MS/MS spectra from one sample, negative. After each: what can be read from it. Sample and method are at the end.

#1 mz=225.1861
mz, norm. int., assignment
225.1856, 100, C14H25O2- precursor
59.0135, 2, C2H3O2-
207.1752, 1, C14H23O- loss of H2O
Annotation?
Likely formula C14H26O2 ([M-H]-, ion C14H25O2-). Confidence 0.93. Retention time: 1.1 min. Energy setting: 35.

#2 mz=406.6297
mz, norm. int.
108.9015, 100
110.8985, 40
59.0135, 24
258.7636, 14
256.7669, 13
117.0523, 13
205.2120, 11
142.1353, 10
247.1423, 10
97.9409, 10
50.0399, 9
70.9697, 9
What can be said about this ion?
Likely inorganic or metal-containing ion. Confidence 0.80. Retention time: 0.5 min. Energy setting: 35.

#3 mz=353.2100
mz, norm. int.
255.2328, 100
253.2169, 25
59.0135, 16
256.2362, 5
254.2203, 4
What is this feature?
Precursor loses H3PO4 to 255.2328. Tentative formulas, best first: C16H34O6P- (77% of fragment height). Under C16H34O6P-: assigned ions: 255.2328 C16H31O2-, 253.2169 C16H29O2-, 59.0135 C2H3O2-. Retention time: 1.1 min. Energy setting: 35.

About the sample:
Source: Vibrio cholerae
Mass spectrometer: Thermo Fusion Orbitrap
Strain: N16961 background
Method: hilic neg
Material: bacterial cells
Sample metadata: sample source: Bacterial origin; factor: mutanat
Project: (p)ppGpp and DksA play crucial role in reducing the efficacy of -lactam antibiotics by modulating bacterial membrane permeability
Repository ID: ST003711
